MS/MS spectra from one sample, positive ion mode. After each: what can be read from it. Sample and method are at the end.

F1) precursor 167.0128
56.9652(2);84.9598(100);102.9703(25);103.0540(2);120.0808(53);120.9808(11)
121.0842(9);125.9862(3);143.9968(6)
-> Likely calcium adduct ion: CaC5H7N2O2+. (p = 0.86). It comes off at 0.7 min.

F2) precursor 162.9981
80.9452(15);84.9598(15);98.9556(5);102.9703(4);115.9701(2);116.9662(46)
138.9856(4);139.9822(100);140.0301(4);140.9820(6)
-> Reads as inorganic or metal-containing ion. (p = 0.80). It comes off at 0.7 min.

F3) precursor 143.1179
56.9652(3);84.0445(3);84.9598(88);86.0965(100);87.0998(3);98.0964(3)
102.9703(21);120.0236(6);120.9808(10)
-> The ion is C7H15N2O+. This scan alone may not settle the call. Some main peaks are unassigned, so the spectrum may be mixed. It comes off at 0.6 min.

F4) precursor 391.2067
70.0654(12) (C4H8N+);86.0965(39) (C5H12N+);116.0706(36) (C5H10NO2+);132.1018(12) (C6H14NO2+);143.1178(11) (C7H15N2O+);149.0234(53) (C8H5O3+)
157.0607(14) (C6H9N2O3+);164.1071(26) (C10H14NO+);175.0714(9) (C6H11N2O4+);189.1230(18) (C8H17N2O3+);203.0660(11) (C7H11N2O5+);212.1279(14) (C11H18NO3+)
229.1544(23) (C11H21N2O3+);230.1387(98) (C11H20NO4+);242.1013(9) (C11H16NO5+);307.1644(100) (C16H23N2O4+ (loss of CH8O4));308.1677(10);337.1756(8) (C17H25N2O5+ (loss of 3 H2O))
355.1869(85) (C17H27N2O6+ (loss of 2 H2O));356.1899(11);373.1981(29) (C17H29N2O7+ (loss of H2O));391.2042(10) (C17H31N2O8+ (precursor))
-> Ion C17H31N2O8+, likely [M+H]+ of C17H30N2O8; structure open. This scan alone may not settle the call. (p = 0.72). It comes off at 0.8 min.

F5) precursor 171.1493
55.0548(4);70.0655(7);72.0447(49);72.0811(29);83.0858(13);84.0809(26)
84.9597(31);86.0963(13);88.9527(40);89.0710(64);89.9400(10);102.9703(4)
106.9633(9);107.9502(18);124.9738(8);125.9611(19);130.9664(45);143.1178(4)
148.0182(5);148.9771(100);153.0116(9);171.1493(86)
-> Ion formula probably C9H19N2O+. It comes off at 0.8 min.

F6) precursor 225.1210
56.0500(1) (C3H6N+);70.0655(3) (C4H8N+);72.0810(2) (C4H10N+);76.0396(5) (C2H6NO2+);84.0446(2) (C4H6NO+);84.0809(16) (C5H10N+)
86.0966(7) (C5H12N+);110.0713(2);112.0370(28) (C3H7NNaO2+);120.0809(10) (C8H10N+);121.0843(15);122.0877(1)
129.1022(11) (C6H13N2O+ (loss of C3H5NaO2));130.1054(1);141.1020(1);143.1178(1);152.1435(1);154.0840(7) (C6H13NNaO2+ (loss of C3H5NO))
156.0768(2);186.1241(1);225.1212(100) (C9H18N2NaO3+ (precursor))
-> Ion C9H18N2NaO3+, likely [M+Na]+ of C9H18N2O3; structure open. Class: Carboxylic acids and derivatives. (p = 0.81). It comes off at 0.6 min.
Candidates for C9H18N2O3 [M+Na]+, with the chance of each: Ala-Leu, CC(C)CC(NC(=O)C(C)N)C(=O)O, p=0.23; Leu-ala, CC(C)CC(N)C(=O)NC(C)C(=O)O, p=0.11; Ala-Ile, CCC(C)C(NC(=O)C(C)N)C(=O)O, p=0.09; H-ile-ala-oh, CCC(C)C(N)C(=O)NC(C)C(=O)O, p=0.08; other, p=0.49

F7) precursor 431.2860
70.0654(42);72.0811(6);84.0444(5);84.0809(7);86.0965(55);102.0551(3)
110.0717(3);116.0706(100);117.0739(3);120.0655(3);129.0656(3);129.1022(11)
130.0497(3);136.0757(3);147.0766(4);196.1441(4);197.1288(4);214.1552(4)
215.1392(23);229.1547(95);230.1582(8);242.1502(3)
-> By mass alone: 129.1022 C6H13N2O+, 116.0706 C5H10NO2+, 86.0965 C5H12N+, 84.0809 C5H10N+, 84.0444 C4H6NO+, 72.0811 C4H10N+, 70.0654 C4H8N+. Possible markers: 86.0965 (leucine or isoleucine immonium), 70.0654 (proline immonium). Ranked ion formulas (unconfirmed): C20H39N4O6+ (93% of fragment height). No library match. It comes off at 0.6 min.

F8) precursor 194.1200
58.0656(16) (C3H8N+);70.0654(6) (C4H8N+);84.0809(20) (C5H10N+);86.0965(7) (C5H12N+);87.0439(1);89.0597(4)
107.0491(3) (C7H7O+ (loss of C4H9NO));120.0445(6) (C7H6NO+ (loss of C4H10O));129.1023(4);130.0866(1);133.0857(1);135.0441(54) (C8H7O2+ (loss of C3H9N))
136.0478(2);142.9783(2);147.0917(1);147.1124(2);170.9730(3);194.1176(100) (C11H16NO2+ (precursor))
-> Ion C11H16NO2+, likely [M+H]+ of C11H15NO2; structure open. (p = 0.80). It comes off at 0.6 min.
Candidates for C11H15NO2 [M+H]+, with the chance of each: Butyl 4-aminobenzoate, CCCCOC(=O)c1ccc(N)cc1, p=0.20; pentyl pyridine-4-carboxylate, CCCCCOC(=O)c1ccncc1, p=0.04; other, p=0.76

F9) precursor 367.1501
70.0654(10) (C4H8N+);72.0810(12) (C4H10N+);85.0285(13) (C4H5O2+);86.0965(15) (C5H12N+);110.0713(13);129.1020(12) (C6H13N2O+)
130.0651(19) (C9H8N+);132.0807(12) (C9H10N+);144.0807(27) (C10H10N+);146.0601(33) (C9H8NO+);156.0808(34) (C11H10N+);168.0807(13) (C12H10N+)
188.0707(77) (C11H10NO2+);202.0865(13) (C12H12NO2+);218.0661(14) (C8H12NO6+);229.0972(100) (C13H13N2O2+);258.1124(19) (C15H16NO3+);276.1226(24) (C15H18NO4+ (loss of C2H5NO3))
296.1568(14);331.1285(13) (C17H19N2O5+ (loss of 2 H2O));332.1120(39) (C17H18NO6+ (loss of H2O + NH3));349.1396(44) (C17H21N2O6+ (loss of H2O))
-> [M+H]+ of C17H22N2O7; probably 1-beta-D-Glucopyranosyl-L-tryptophan, NC(Cc1cn(C2OC(CO)C(O)C(O)C2O)c2ccccc12)C(=O)O or a near isomer. (p = 0.84). It comes off at 0.7 min.
Candidates for C17H22N2O7 [M+H]+, with the chance of each: Tryptophan 2-C-mannoside, NC(Cc1c(C2OC(CO)C(O)C(O)C2O)[nH]c2ccccc12)C(=O)O, p=0.30; 1-beta-D-Glucopyranosyl-L-tryptophan, NC(Cc1cn(C2OC(CO)C(O)C(O)C2O)c2ccccc12)C(=O)O, p=0.22; O=C(O)C1Cc2c([nH]c3ccccc23)C(C(O)C(O)C(O)C(O)CO)N1, p=0.03; other, p=0.45

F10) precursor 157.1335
70.0655(4);86.0965(100) (C5H12N+ (loss of C3H5NO));87.0998(4);97.0076(11);106.9920(11);110.0712(3)
112.0757(3);125.0026(30)
-> Ion formula probably C8H17N2O+. May be an in-source fragment. (p = 0.82). It comes off at 0.6 min.

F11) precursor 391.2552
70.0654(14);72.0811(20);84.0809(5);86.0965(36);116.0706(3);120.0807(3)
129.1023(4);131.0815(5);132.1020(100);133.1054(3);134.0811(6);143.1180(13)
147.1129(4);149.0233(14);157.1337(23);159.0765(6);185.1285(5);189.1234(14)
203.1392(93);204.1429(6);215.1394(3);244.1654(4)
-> Ranked ion formulas (unconfirmed): C17H35N4O6+ (94% of fragment height). Top candidate: [M+H]+ of C17H34N4O6. Under C17H35N4O6+: main product ions: 203.1392 C9H19N2O3+, 189.1234 C8H17N2O3+, 185.1285 C9H17N2O2+, 159.0765 C6H11N2O3+, 157.1337 C8H17N2O+, 149.0233 C8H5O3+, 143.1180 C7H15N2O+, 134.0811 C5H12NO3+, 132.1020 C6H14NO2+, 131.0815 C5H11N2O2+, 129.1023 C6H13N2O+, 86.0965 C5H12N+, 84.0809 C5H10N+, 72.0811 C4H10N+, 70.0654 C4H8N+. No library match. It comes off at 0.6 min.

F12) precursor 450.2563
60.0561(8);70.0654(25) (C4H8N+);72.0810(4);84.0809(5) (C5H10N+);86.0965(24) (C5H12N+);112.0756(19) (C6H10NO+)
112.0868(9) (C5H10N3+);129.1023(6) (C6H13N2O+);173.1405(4) (C7H17N4O+);181.1334(13) (C10H17N2O+);217.0822(7) (C8H13N2O5+);217.1296(14) (C8H17N4O3+)
227.1391(33) (C11H19N2O3+);249.1721(4);288.2025(7) (C12H26N5O3+);295.1762(12) (C13H27O7+);312.2048(4);330.2133(100) (C14H28N5O4+)
331.2159(9);355.1877(5) (C17H27N2O6+ (loss of CH9N3O2));414.2366(4) (C18H32N5O6+ (loss of 2 H2O));450.2568(38) (C18H36N5O8+ (precursor))
-> Ion formula probably C18H36N5O8+. (p = 0.52). It comes off at 0.7 min.

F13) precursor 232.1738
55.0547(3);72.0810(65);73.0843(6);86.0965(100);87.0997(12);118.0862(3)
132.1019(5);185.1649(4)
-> [M+H]+ of C11H22N2O3; a weak lead is ValylIsoleucine, CCC(C)C(NC(=O)C(N)C(C)C)C(=O)O or something close to it. Class: Carboxylic acids and derivatives. The selected precursor is its M+1 isotope peak. (p = 0.61). It comes off at 0.7 min.

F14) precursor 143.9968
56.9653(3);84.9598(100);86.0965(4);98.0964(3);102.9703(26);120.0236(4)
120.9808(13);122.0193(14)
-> Reads as inorganic or metal-containing ion. (p = 0.80). It comes off at 0.6 min.

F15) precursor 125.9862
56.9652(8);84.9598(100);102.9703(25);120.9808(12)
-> Likely calcium adduct ion: CaC3H4NO2+. (p = 0.65). It comes off at 0.6 min.

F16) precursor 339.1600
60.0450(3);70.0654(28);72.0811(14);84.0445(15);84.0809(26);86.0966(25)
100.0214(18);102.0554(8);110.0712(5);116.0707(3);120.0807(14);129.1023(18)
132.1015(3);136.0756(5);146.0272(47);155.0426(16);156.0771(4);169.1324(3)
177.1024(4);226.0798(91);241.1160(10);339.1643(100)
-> By mass alone: 136.0756 C8H10NO+, 129.1023 C6H13N2O+, 120.0807 C8H10N+, 110.0712 C5H8N3+, 102.0554 C4H8NO2+, 86.0966 C5H12N+, 84.0809 C5H10N+, 84.0445 C4H6NO+, 72.0811 C4H10N+, 70.0654 C4H8N+. Possible markers: 86.0966 (leucine or isoleucine immonium), 84.0809 (lysine or pipecolate immonium), 84.0445 (glutamate or glutamine fragment). Formula: undetermined. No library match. It comes off at 0.7 min.

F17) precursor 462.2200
60.0448(8) (C2H6NO+);70.0654(10) (C4H8N+);72.0811(7) (C4H10N+);84.0445(7) (C4H6NO+);86.0965(100) (C5H12N+);87.0999(6)
102.0551(8) (C4H8NO2+);129.1024(6) (C6H13N2O+);143.1180(28) (C7H15N2O+);148.0604(9) (C5H10NO4+);157.0610(9) (C6H9N2O3+);171.1131(11) (C8H15N2O2+)
173.0922(8) (C7H13N2O3+);175.0721(7) (C6H11N2O4+);201.0873(7) (C8H13N2O4+);203.0661(34) (C7H11N2O5+);203.1395(5) (C9H19N2O3+);260.0877(44) (C9H14N3O6+)
261.1428(7);327.1662(14);345.1775(13) (C14H25N4O6+);373.1723(6) (C15H25N4O7+ (loss of C3H7NO2))
-> Ion C18H32N5O9+, likely [M+H]+ of C18H31N5O9; structure open. (p = 0.79). It comes off at 0.7 min.

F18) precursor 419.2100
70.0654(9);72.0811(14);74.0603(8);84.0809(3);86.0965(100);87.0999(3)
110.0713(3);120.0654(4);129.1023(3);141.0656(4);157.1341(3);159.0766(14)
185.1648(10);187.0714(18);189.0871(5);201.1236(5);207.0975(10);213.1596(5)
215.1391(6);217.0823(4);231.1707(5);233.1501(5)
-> By mass alone: 159.0766 C6H11N2O3+, 86.0965 C5H12N+, 74.0603 C3H8NO+, 72.0811 C4H10N+, 70.0654 C4H8N+. Possible markers: 86.0965 (leucine or isoleucine immonium). Formula: undetermined. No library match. It comes off at 0.6 min.

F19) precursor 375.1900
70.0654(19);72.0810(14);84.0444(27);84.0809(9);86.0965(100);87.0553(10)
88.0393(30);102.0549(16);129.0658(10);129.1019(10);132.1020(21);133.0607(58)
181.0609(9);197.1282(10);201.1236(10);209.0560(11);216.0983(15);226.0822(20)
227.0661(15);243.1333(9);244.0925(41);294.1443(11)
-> By mass alone: 132.1020 C6H14NO2+, 129.0658 C5H9N2O2+, 102.0549 C4H8NO2+, 88.0393 C3H6NO2+, 87.0553 C3H7N2O+, 86.0965 C5H12N+, 84.0809 C5H10N+, 84.0444 C4H6NO+, 72.0810 C4H10N+, 70.0654 C4H8N+. Possible markers: 86.0965 (leucine or isoleucine immonium), 84.0444 (glutamate or glutamine fragment), 70.0654 (proline immonium). Formula: undetermined. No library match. It comes off at 0.6 min.

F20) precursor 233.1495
56.0499(9) (C3H6N+);58.0656(4);74.0603(100) (C3H8NO+);84.0445(3);86.0965(27) (C5H12N+);101.0709(6) (C4H9N2O+)
132.1019(32) (C6H14NO2+);142.1226(3);169.1336(3);187.1441(26) (C9H19N2O2+ (loss of CH2O2));215.1391(5) (C10H19N2O3+ (loss of H2O));233.1496(12) (C10H21N2O4+ (precursor))
-> Ion C10H21N2O4+, likely [M+H]+ of C10H20N2O4; structure open. (p = 0.99). It comes off at 0.5 min.
Candidates for C10H20N2O4 [M+H]+, with the chance of each: Threonylleucine, CC(C)CC(NC(=O)C(N)C(C)O)C(=O)O, p=0.30; Thr-Ile, CCC(C)C(NC(=O)C(N)C(C)O)C(=O)O, p=0.10; other, p=0.60

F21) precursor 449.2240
70.0654(21) (C4H8N+);74.0603(10) (C3H8NO+);84.0446(8) (C4H6NO+);84.0808(8) (C5H10N+);86.0965(100) (C5H12N+);102.0551(7) (C4H8NO2+)
116.0706(11) (C5H10NO2+);120.0655(8) (C4H10NO3+);129.0662(9) (C5H9N2O2+);129.1022(7) (C6H13N2O+);132.1021(7) (C6H14NO2+);171.0767(15) (C7H11N2O3+)
173.1285(16) (C8H17N2O2+);189.0872(12) (C7H13N2O4+);201.1234(15) (C9H17N2O3+);217.0820(25) (C8H13N2O5+);223.1060(8);227.1392(10) (C11H19N2O3+)
231.0974(7) (C9H15N2O5+);233.1498(13) (C10H21N2O4+);247.1104(10);330.2135(29)
-> Ion formula probably C18H33N4O9+. Another ion of the same compound would help confirm this. (p = 0.66). It comes off at 0.6 min.

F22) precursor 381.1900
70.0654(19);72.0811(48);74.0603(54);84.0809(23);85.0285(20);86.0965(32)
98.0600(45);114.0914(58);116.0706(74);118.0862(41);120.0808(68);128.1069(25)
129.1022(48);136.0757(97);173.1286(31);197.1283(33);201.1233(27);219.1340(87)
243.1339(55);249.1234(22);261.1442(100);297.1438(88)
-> By mass alone: 173.1286 C8H17N2O2+, 136.0757 C8H10NO+, 129.1022 C6H13N2O+, 128.1069 C7H14NO+, 120.0808 C8H10N+, 118.0862 C5H12NO2+, 116.0706 C5H10NO2+, 114.0914 C6H12NO+, 98.0600 C5H8NO+, 86.0965 C5H12N+, 85.0285 C4H5O2+, 84.0809 C5H10N+, 74.0603 C3H8NO+, 72.0811 C4H10N+, 70.0654 C4H8N+. Possible markers: 136.0757 (tyrosine immonium), 120.0808 (phenylalanine immonium), 86.0965 (leucine or isoleucine immonium). Formula: undetermined. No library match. It comes off at 0.5 min.

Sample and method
Sample origin: Homo sapiens
Instrument: Q Exactive
Preparation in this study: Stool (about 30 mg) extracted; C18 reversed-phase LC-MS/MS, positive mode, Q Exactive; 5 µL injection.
Sample metadata: clinical group: inflammatory bowel disease; method: C18 reversed-phase, positive mode, Q Exactive; material: feces
Dataset: SEED - Hyperbaric
